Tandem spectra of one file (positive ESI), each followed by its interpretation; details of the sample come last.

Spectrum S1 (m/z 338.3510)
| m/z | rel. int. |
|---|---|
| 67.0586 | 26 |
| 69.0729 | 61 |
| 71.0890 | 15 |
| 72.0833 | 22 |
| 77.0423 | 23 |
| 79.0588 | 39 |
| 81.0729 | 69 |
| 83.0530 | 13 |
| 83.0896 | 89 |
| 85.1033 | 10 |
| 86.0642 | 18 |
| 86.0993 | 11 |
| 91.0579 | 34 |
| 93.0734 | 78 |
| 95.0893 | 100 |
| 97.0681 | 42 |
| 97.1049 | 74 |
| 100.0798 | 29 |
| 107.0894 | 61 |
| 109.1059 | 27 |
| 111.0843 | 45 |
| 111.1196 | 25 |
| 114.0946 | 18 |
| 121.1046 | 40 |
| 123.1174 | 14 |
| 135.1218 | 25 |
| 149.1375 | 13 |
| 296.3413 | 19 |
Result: Small ions: 123.1174 C9H15+. Elutes at 13.1 min.

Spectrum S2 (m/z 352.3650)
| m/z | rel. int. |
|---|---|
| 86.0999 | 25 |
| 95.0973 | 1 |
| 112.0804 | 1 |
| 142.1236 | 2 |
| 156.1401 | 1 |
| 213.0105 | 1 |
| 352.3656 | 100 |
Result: Small ions: 142.1236 C8H16NO+. Elutes at 14.7 min.

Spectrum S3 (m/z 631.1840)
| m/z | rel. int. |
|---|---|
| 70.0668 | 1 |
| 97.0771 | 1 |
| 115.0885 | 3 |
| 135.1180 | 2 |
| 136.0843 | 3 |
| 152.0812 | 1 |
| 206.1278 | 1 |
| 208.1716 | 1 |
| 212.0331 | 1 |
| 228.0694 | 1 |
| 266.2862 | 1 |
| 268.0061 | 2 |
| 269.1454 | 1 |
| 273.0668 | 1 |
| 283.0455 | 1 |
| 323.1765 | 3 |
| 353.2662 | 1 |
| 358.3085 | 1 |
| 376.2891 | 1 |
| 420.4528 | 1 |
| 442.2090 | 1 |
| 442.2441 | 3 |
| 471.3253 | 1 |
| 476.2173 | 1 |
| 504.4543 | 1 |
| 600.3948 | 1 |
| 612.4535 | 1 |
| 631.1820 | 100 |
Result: Small ions: 135.1180 C10H15+, 97.0771 C5H9N2+. Elutes at 14.9 min.

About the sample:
Species: Burkholderia glumae
Acquired on: Xevo G2 Q-Tof
Preparation in this study: Extracts from agar cultures analysed by LC-MS on a Xevo G2 Q-Tof, centroid data; three injections per sample.
Dataset: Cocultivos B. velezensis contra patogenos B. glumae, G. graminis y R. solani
Tags: coculture
Accession: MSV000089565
